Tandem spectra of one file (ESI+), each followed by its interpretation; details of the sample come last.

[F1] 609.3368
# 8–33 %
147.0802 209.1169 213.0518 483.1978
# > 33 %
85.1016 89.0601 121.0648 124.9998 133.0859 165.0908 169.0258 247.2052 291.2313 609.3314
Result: Low-mass fragments fit 121.0648 C8H9O+, 89.0601 C4H9O2+, 85.1016 C6H13+. Possible markers: 89.0601 (polyethylene glycol unit). No confident formula. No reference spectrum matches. RT = 304 s

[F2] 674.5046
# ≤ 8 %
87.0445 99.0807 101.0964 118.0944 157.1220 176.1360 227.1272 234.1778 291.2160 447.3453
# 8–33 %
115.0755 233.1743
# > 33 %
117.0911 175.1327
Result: [M+NH4]+ of C33H68O12, probably PPG (11), CC(O)COC(C)COC(C)COC(C)COC(C)COC(C)COC(C)COC(C)COC(C)COC(C)COC(C)CO. (p = 0.71). RT = 287 s.
Peak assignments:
  233.1743: C12H25O4+
  175.1327: C9H19O3+
  117.0911: C6H13O2+
  115.0755: C6H11O2+
  101.0964: C6H13O+
  99.0807: C6H11O+
Ranked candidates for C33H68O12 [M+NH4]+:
  PPG (11), CC(O)COC(C)COC(C)COC(C)COC(C)COC(C)COC(C)COC(C)COC(C)COC(C)COC(C)CO, p=0.71
  something else, p=0.29

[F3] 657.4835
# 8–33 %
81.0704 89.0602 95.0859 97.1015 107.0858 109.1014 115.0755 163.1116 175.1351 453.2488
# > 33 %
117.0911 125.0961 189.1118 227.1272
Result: Low-mass fragments fit 163.1116 C11H15O+, 125.0961 C8H13O+, 117.0911 C6H13O2+, 115.0755 C6H11O2+, 109.1014 C8H13+, 107.0858 C8H11+, 97.1015 C7H13+, 95.0859 C7H11+, 89.0602 C4H9O2+, 81.0704 C6H9+. Possible markers: 89.0602 (polyethylene glycol unit). No confident formula. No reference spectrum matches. RT = 294 s

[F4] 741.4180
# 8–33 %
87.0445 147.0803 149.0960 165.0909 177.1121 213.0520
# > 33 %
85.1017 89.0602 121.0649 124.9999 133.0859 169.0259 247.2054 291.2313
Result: Likely formula C35H65O14P ([M+H]+, ion C35H66O14P+). (p = 0.78). RT = 306 s.
Peak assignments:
  291.2313: C19H31O2+
  247.2054: C17H27O+
  213.0520: C6H14O6P+
  177.1121: C8H17O4+
  169.0259: C4H10O5P+
  165.0909: C10H13O2+
  149.0960: C10H13O+
  147.0803: C10H11O+
  124.9999: C2H6O4P+
  121.0649: C8H9O+
  89.0602: C4H9O2+
  87.0445: C4H7O2+
  85.1017: C6H13+
Ranked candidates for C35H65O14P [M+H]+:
  CCCCCCCCCc1ccc(OCCOCCOCCOCCOCCOCCOCCOCCOCCOCCOP(=O)(O)O)cc1, p=0.47
  CCCCCCCCCc1ccccc1OCCOCCOCCOCCOCCOCCOCCOCCOCCOCCOP(=O)(O)O, p=0.05
  something else, p=0.48

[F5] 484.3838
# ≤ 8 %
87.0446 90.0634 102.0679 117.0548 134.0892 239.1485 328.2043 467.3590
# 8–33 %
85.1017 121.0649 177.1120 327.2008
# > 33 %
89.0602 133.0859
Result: Tentatively CCCCCCCCCCOCCOCCOCCOCCOCCOCCOCCO or a related isomer (C24H50O8, [M+NH4]+). Likely class: Organooxygen compounds. (p = 0.64). RT = 319 s.
Peak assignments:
  467.3590: C24H51O8+ (loss of NH3)
  327.2008: C14H31O8+
  177.1120: C8H17O4+
  121.0649: C8H9O+
  89.0602: C4H9O2+
  87.0446: C4H7O2+
  85.1017: C6H13+
Ranked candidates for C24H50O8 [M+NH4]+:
  CCCCCCCCCCOCCOCCOCCOCCOCCOCCOCCO, p=0.64
  something else, p=0.36

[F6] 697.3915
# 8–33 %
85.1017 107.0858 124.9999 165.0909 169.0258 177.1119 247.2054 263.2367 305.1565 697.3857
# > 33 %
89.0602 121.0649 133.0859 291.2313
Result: Low-mass fragments fit 121.0649 C8H9O+, 107.0858 C8H11+, 89.0602 C4H9O2+, 85.1017 C6H13+. Possible markers: 89.0602 (polyethylene glycol unit). Formula candidates: C38H58NaO10+ 0.22. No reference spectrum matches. RT = 300 s

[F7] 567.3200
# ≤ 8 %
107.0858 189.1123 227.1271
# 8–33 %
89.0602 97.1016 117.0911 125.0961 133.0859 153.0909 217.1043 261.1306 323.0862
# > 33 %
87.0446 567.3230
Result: Low-mass fragments fit 125.0961 C8H13O+, 117.0911 C6H13O2+, 107.0858 C8H11+, 97.1016 C7H13+, 89.0602 C4H9O2+, 87.0446 C4H7O2+. Possible markers: 89.0602 (polyethylene glycol unit). Formula candidates: C28H47N4O6S+ 0.15. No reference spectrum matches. RT = 291 s

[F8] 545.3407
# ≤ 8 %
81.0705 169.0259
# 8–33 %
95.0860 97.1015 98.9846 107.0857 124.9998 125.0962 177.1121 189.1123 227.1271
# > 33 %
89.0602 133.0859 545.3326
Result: Low-mass fragments fit 125.0962 C8H13O+, 107.0857 C8H11+, 97.1015 C7H13+, 95.0860 C7H11+, 89.0602 C4H9O2+, 81.0705 C6H9+. Possible markers: 89.0602 (polyethylene glycol unit). No confident formula. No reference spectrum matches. RT = 291 s

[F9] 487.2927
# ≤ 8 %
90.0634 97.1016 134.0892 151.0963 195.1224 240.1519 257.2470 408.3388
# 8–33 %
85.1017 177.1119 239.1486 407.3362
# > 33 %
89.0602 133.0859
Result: Tentatively C12-alkyl-5-ethoxy-sulfate, CCCCCCCCCCCCOCCOCCOCCOCCOCCOS(=O)(=O)O or a related isomer (C22H46O9S, [M+H]+). (p = 0.62). RT = 317 s.
Peak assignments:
  407.3362: C22H47O6+ (loss of SO3)
  257.2470: C16H33O2+
  239.1486: C10H23O6+
  177.1119: C8H17O4+
  89.0602: C4H9O2+
  85.1017: C6H13+
Ranked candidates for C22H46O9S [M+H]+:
  C12-alkyl-5-ethoxy-sulfate, CCCCCCCCCCCCOCCOCCOCCOCCOCCOS(=O)(=O)O, p=0.62
  something else, p=0.38

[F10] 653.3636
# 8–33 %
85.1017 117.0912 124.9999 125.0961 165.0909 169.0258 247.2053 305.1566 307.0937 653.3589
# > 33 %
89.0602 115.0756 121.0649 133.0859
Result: Low-mass fragments fit 125.0961 C8H13O+, 121.0649 C8H9O+, 117.0912 C6H13O2+, 115.0756 C6H11O2+, 89.0602 C4H9O2+, 85.1017 C6H13+. Possible markers: 89.0602 (polyethylene glycol unit). Formula candidates: C36H54NaO9+ 0.12. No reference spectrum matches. RT = 296 s

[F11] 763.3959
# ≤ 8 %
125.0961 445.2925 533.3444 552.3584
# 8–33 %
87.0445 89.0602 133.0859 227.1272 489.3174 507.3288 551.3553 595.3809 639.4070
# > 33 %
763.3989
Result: Ion formula probably C35H65NaO14P+. This ion alone may not settle the call. (p = 0.68). RT = 306 s.
Peak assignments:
  763.3989: C35H65NaO14P+ (precursor)
  639.4070: C33H60NaO10+
  595.3809: C31H56NaO9+
  507.3288: C27H48NaO7+
  227.1272: C12H19O4+
  125.0961: C8H13O+
  89.0602: C4H9O2+
  87.0445: C4H7O2+

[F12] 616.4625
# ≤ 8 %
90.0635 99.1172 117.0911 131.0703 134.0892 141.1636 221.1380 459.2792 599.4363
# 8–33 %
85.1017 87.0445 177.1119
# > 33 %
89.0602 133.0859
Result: Tentatively CCCCCCCCCCOCCOCCOCCOCCOCCOCCOCCOCCOCCOCCO or a related isomer (C30H62O11, [M+NH4]+). Likely class: Organooxygen compounds. (p = 0.60). RT = 309 s.
Peak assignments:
  599.4363: C30H63O11+ (loss of NH3)
  459.2792: C20H43O11+
  221.1380: C10H21O5+
  177.1119: C8H17O4+
  141.1636: C10H21+
  117.0911: C6H13O2+
  89.0602: C4H9O2+
  87.0445: C4H7O2+
  85.1017: C6H13+
Ranked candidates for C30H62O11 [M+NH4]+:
  CCCCCCCCCCOCCOCCOCCOCCOCCOCCOCCOCCOCCOCCO, p=0.60
  something else, p=0.40

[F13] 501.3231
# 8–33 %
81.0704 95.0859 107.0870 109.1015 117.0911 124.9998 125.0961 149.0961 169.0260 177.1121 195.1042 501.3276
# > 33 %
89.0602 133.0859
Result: Low-mass fragments fit 149.0961 C10H13O+, 125.0961 C8H13O+, 117.0911 C6H13O2+, 109.1015 C8H13+, 95.0859 C7H11+, 89.0602 C4H9O2+, 81.0704 C6H9+. Possible markers: 89.0602 (polyethylene glycol unit). No confident formula. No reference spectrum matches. RT = 290 s

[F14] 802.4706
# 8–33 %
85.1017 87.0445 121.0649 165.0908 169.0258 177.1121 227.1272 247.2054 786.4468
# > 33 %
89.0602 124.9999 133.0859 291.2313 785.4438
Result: Losses from the precursor: NH3 to 785.4438. Low-mass fragments fit 121.0649 C8H9O+, 89.0602 C4H9O2+, 87.0445 C4H7O2+, 85.1017 C6H13+. Possible markers: 89.0602 (polyethylene glycol unit). No confident formula. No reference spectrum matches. RT = 300 s

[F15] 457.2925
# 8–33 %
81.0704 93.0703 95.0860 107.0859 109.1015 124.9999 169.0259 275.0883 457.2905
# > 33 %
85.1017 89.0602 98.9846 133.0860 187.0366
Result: Low-mass fragments fit 109.1015 C8H13+, 107.0859 C8H11+, 95.0860 C7H11+, 93.0703 C7H9+, 89.0602 C4H9O2+, 85.1017 C6H13+, 81.0704 C6H9+. Possible markers: 89.0602 (polyethylene glycol unit). Formula candidates: C21H46O8P+ 0.10. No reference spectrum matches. RT = 297 s

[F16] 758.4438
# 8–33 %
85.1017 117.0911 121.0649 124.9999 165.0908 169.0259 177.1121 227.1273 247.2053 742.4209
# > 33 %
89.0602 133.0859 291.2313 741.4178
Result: Tentatively CCCCCCCCCc1ccc(OCCOCCOCCOCCOCCOCCOCCOCCOCCOCCOP(=O)(O)O)cc1 or a related isomer (C35H65O14P, [M+NH4]+). (p = 0.51). RT = 300 s.
Peak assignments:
  741.4178: C35H66O14P+ (loss of NH3)
  291.2313: C19H31O2+
  247.2053: C17H27O+
  227.1273: C12H19O4+
  177.1121: C8H17O4+
  169.0259: C4H10O5P+
  165.0908: C10H13O2+
  124.9999: C2H6O4P+
  121.0649: C8H9O+
  117.0911: C6H13O2+
  89.0602: C4H9O2+
  85.1017: C6H13+
Ranked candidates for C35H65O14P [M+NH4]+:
  CCCCCCCCCc1ccc(OCCOCCOCCOCCOCCOCCOCCOCCOCCOCCOP(=O)(O)O)cc1, p=0.34
  CCCCCCCCCc1ccccc1OCCOCCOCCOCCOCCOCCOCCOCCOCCOCCOP(=O)(O)O, p=0.15
  something else, p=0.51

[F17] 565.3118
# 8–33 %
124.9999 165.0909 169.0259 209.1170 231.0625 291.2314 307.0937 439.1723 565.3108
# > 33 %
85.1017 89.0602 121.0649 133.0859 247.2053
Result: Likely formula C27H49O10P ([M+H]+, ion C27H50O10P+). (p = 0.71). RT = 298 s.
Peak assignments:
  565.3108: C27H50O10P+ (precursor)
  439.1723: C18H32O10P+
  307.0937: C12H20O7P+
  291.2314: C19H31O2+
  247.2053: C17H27O+
  231.0625: C6H16O7P+
  209.1170: C12H17O3+
  169.0259: C4H10O5P+
  165.0909: C10H13O2+
  124.9999: C2H6O4P+
  121.0649: C8H9O+
  89.0602: C4H9O2+
  85.1017: C6H13+
Ranked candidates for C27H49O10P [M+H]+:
  CCCCCCCCCc1ccc(OCCOCCOCCOCCOCCOCCOP(=O)(O)O)cc1, p=0.37
  CCCCCCCCCc1ccccc1OCCOCCOCCOCCOCCOCCOP(=O)(O)O, p=0.12
  CC(C)CC(C)CC(C)c1ccccc1OCCOCCOCCOCCOCCOCCOP(=O)(O)O, p=0.04
  something else, p=0.47

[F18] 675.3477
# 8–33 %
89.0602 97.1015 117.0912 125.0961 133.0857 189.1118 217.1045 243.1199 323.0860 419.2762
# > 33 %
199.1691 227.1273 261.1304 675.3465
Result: Ion formula probably C31H57NaO12P+. This ion alone may not settle the call. (p = 0.63). RT = 299 s.
Peak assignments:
  675.3465: C31H57NaO12P+ (precursor)
  419.2762: C23H40NaO5+
  261.1304: C10H22NaO6+
  243.1199: C10H20NaO5+
  227.1273: C12H19O4+
  217.1045: C8H18NaO5+
  199.1691: C12H23O2+
  189.1118: C9H17O4+
  125.0961: C8H13O+
  117.0912: C6H13O2+
  97.1015: C7H13+
  89.0602: C4H9O2+

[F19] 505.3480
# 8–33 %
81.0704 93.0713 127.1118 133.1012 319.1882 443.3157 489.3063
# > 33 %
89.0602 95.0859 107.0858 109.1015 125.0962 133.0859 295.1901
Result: Low-mass fragments fit 127.1118 C8H15O+, 125.0962 C8H13O+, 109.1015 C8H13+, 107.0858 C8H11+, 95.0859 C7H11+, 89.0602 C4H9O2+, 81.0704 C6H9+. Possible markers: 89.0602 (polyethylene glycol unit). Formula candidates: C28H50NaO6+ 0.11. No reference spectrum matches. RT = 285 s

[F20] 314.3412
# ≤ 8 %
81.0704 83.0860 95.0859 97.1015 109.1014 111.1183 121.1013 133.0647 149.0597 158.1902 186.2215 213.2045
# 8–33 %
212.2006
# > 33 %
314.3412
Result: Composition C20H44NO+; not identified further. A better scan would help confirm this. (p = 0.94). RT = 290 s.
Peak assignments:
  314.3412: C20H44NO+ (precursor)
  186.2215: C12H28N+
  158.1902: C10H24N+
  109.1014: C8H13+
  97.1015: C7H13+
  95.0859: C7H11+
  83.0860: C6H11+
  81.0704: C6H9+

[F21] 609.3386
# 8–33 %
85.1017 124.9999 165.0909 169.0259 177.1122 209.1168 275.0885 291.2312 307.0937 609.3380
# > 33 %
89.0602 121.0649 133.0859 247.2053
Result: Low-mass fragments fit 121.0649 C8H9O+, 89.0602 C4H9O2+, 85.1017 C6H13+. Possible markers: 89.0602 (polyethylene glycol unit). Formula candidates: C29H54O11P+ 0.28; C34H50NaO8+ 0.10. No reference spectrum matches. RT = 298 s

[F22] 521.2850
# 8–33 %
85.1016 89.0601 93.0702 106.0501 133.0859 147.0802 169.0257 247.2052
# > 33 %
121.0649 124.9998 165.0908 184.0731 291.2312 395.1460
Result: Low-mass fragments fit 121.0649 C8H9O+, 106.0501 C3H8NO3+, 93.0702 C7H9+, 89.0601 C4H9O2+, 85.1016 C6H13+. Possible markers: 89.0601 (polyethylene glycol unit). No confident formula. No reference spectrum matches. RT = 302 s

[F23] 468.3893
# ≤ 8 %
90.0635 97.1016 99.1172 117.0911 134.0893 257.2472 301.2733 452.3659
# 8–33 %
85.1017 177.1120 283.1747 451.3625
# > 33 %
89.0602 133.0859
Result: Likely formula C24H50O7 ([M+NH4]+, ion C24H54NO7+). Likely class: Organooxygen compounds. (p = 0.81). RT = 320 s.
Peak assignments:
  451.3625: C24H51O7+ (loss of NH3)
  283.1747: C12H27O7+
  257.2472: C16H33O2+
  85.1017: C6H13+
Ranked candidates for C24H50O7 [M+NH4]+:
  Hexaethylene glycol monododecyl ether, CCCCCCCCCCCCOCCOCCOCCOCCOCCOCCO, p=0.38
  CCCCCCCCCCC(C)OCCOCCOCCOCCOCCOCCO (in silico), p=0.05
  something else, p=0.57

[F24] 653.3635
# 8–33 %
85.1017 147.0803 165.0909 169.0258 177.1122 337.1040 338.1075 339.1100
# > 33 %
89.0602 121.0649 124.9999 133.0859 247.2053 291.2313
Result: Ion formula probably C31H58O12P+. A better scan would help confirm this. (p = 0.62). RT = 302 s.
Peak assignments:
  337.1040: C13H22O8P+
  291.2313: C19H31O2+
  247.2053: C17H27O+
  177.1122: C8H17O4+
  169.0258: C4H10O5P+
  165.0909: C10H13O2+
  147.0803: C10H11O+
  124.9999: C2H6O4P+
  121.0649: C8H9O+
  89.0602: C4H9O2+
  85.1017: C6H13+
Ranked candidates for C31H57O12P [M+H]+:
  CCCCCCCCCc1ccc(OCCOCCOCCOCCOCCOCCOCCOCCOP(=O)(O)O)cc1, p=0.18
  CCCCCCCCCc1ccccc1OCCOCCOCCOCCOCCOCCOCCOCCOP(=O)(O)O, p=0.05
  something else, p=0.77

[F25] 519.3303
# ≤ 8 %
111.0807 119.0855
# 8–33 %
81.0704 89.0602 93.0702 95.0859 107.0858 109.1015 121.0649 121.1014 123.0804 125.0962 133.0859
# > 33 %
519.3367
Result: Low-mass fragments fit 125.0962 C8H13O+, 123.0804 C8H11O+, 121.1014 C9H13+, 121.0649 C8H9O+, 119.0855 C9H11+, 111.0807 C7H11O+, 109.1015 C8H13+, 107.0858 C8H11+, 95.0859 C7H11+, 93.0702 C7H9+, 89.0602 C4H9O2+, 81.0704 C6H9+. Possible markers: 89.0602 (polyethylene glycol unit). No confident formula. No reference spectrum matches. RT = 285 s

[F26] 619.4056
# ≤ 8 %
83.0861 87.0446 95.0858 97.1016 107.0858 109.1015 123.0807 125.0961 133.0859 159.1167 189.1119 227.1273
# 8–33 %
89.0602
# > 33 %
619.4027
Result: Formula candidates: C32H59O11+ 0.64; C33H55N4O7+ 0.17. Top candidate: [M+H]+ of C32H58O11. If C32H59O11+: main product ions: 227.1273 C12H19O4+, 189.1119 C9H17O4+, 159.1167 C12H15+, 125.0961 C8H13O+, 123.0807 C8H11O+, 109.1015 C8H13+, 107.0858 C8H11+, 97.1016 C7H13+, 95.0858 C7H11+, 89.0602 C4H9O2+, 87.0446 C4H7O2+, 83.0861 C6H11+. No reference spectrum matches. RT = 286 s

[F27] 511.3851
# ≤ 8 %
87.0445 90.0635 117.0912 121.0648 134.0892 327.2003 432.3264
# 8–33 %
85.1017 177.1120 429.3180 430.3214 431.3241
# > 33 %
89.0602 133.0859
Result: Tentatively CCCCCCCCCCOCCOCCOCCOCCOCCOCCOCCOCCO or a related isomer (C26H54O9, [M+H]+). (p = 0.58). RT = 317 s.
Peak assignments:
  177.1120: C8H17O4+
  89.0602: C4H9O2+
  87.0445: C4H7O2+
  85.1017: C6H13+
Ranked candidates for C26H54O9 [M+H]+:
  CCCCCCCCCCOCCOCCOCCOCCOCCOCCOCCOCCO, p=0.58
  something else, p=0.42

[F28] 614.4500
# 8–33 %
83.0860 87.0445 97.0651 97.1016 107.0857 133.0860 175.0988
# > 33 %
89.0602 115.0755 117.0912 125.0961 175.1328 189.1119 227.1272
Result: Ion formula probably C30H64NO11+. A better scan would help confirm this. (p = 0.66). RT = 287 s.
Peak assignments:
  227.1272: C12H19O4+
  189.1119: C9H17O4+
  175.1328: C9H19O3+
  175.0988: C11H13NO+•
  125.0961: C8H13O+
  117.0912: C6H13O2+
  115.0755: C6H11O2+
  107.0857: C8H11+
  97.1016: C7H13+
  97.0651: C6H9O+
  89.0602: C4H9O2+
  87.0445: C4H7O2+
  83.0860: C6H11+

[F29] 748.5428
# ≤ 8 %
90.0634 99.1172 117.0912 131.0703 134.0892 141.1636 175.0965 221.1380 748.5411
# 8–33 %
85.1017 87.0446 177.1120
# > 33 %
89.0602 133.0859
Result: Likely formula C36H74O14 ([M+NH4]+, ion C36H78NO14+). Likely class: Organooxygen compounds. A better scan would help confirm this. (p = 0.81). RT = 309 s.
Peak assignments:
  748.5411: C36H78NO14+ (precursor)
  221.1380: C10H21O5+
  177.1120: C8H17O4+
  131.0703: C6H11O3+
  117.0912: C6H13O2+
  89.0602: C4H9O2+
  87.0446: C4H7O2+
  85.1017: C6H13+
Ranked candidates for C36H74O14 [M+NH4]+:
  CCCCCCCCCCOCCOCCOCCOCCOCCOCCOCCOCCOCCOCCOCCOCCOCCO, p=0.48
  something else, p=0.52

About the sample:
Source given for the study: drinking fountain
Mass spectrometer: Q Exactive
Preparation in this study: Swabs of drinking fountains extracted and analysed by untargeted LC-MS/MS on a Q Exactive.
Material: drinking fountain swab
Setting: public drinking fountain
Dataset: Wide MS Course Human Habitat Group 5
Accession: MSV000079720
